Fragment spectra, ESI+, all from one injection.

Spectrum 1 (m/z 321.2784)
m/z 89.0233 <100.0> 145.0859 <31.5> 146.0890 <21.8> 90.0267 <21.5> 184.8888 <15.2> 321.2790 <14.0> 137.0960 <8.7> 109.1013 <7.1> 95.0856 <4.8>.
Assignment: C21H37O2+; most likely C21H36O2 as [M+H]+. No structure assigned. Much of the strong signal is not assigned to this ion. RT = 648 s

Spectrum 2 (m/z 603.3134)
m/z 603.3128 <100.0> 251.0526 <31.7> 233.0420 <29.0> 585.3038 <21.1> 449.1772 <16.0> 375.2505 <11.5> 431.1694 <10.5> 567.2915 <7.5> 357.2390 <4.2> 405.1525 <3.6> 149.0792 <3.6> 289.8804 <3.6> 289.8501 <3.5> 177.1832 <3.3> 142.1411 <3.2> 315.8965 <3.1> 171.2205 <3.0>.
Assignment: C31H48NaO10+; most likely C31H48O10 as [M+Na]+. No structure assigned. RT = 653 s.
Annotated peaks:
- m/z 603.3128 C31H48NaO10+ (precursor)
- m/z 585.3038 C31H46NaO9+ (H2O lost)
- m/z 449.1772 C21H30NaO9+
- m/z 431.1694 C21H28NaO8+
- m/z 375.2505 C21H36NaO4+
- m/z 357.2390 C21H34NaO3+
- m/z 251.0526 C10H12NaO6+
- m/z 233.0420 C10H10NaO5+

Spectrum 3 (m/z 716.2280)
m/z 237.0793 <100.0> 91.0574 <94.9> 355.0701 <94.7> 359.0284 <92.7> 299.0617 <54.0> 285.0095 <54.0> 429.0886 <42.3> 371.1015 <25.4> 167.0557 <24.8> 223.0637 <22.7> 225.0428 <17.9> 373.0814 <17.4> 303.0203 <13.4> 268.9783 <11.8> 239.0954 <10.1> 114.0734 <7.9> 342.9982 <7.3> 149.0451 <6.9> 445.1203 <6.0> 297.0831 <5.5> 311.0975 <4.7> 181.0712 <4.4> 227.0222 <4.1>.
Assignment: Reads as siloxane background ion. RT = 675 s

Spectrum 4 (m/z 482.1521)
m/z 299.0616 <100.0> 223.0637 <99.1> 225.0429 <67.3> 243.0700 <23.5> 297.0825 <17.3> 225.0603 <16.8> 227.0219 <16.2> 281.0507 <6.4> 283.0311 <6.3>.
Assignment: Reads as siloxane background ion. RT = 676 s

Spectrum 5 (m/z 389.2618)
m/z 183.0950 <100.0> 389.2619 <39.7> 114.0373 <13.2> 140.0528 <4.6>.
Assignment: Tentative formulas, best first: C23H37N2OS+ (88% of fragment height). The first would be C23H36N2OS as [M+H]+. Assuming C23H37N2OS+: main product ions: 183.0950 C9H15N2S+, 140.0528 C7H10NS+, 114.0373 C5H8NS+. RT = 681 s

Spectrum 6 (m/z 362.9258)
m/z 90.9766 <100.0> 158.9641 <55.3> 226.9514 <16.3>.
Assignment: Probably not a sample metabolite as such: salt cluster ion, C5H5O10Na6+. RT = 718 s

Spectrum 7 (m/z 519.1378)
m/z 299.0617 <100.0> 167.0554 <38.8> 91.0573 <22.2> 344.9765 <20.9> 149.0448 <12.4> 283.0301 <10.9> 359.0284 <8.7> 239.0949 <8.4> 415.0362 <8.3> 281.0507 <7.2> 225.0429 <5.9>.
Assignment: Reads as siloxane background ion. RT = 728 s

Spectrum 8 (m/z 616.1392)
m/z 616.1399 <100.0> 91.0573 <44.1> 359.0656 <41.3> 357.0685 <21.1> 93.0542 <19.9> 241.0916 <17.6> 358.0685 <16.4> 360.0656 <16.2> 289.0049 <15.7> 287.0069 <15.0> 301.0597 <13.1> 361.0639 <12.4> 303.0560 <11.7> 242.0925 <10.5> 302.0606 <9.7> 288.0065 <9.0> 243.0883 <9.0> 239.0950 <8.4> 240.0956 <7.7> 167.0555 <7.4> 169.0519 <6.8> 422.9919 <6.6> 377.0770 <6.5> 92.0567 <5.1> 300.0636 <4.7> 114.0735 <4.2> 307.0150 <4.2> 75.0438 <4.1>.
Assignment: Low-mass fragments fit 93.0542 C3H9O3+, 75.0438 C3H7O2+. RT = 735 s

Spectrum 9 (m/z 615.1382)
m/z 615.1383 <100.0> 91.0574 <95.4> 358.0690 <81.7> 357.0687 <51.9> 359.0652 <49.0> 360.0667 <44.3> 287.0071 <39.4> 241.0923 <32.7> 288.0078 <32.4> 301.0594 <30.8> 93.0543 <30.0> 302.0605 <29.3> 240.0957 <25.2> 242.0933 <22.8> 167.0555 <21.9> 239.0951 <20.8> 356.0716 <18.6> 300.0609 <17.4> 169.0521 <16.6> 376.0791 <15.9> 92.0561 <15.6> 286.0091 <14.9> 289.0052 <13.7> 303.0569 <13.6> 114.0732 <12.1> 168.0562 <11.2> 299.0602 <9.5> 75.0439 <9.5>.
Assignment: Low-mass fragments fit 93.0543 C3H9O3+, 75.0439 C3H7O2+. RT = 738 s

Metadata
Source given for the study: environmental samples
MS platform: Q Exactive
This injection: extract: solid phase extraction (PPL), methanol; setting: oxycline; material: dissolved organic matter from seawater (PPL extract); method: C18 reverse phase, Q Exactive, positive ESI
Data set: Lab ETNP 2017 and 2018
Repository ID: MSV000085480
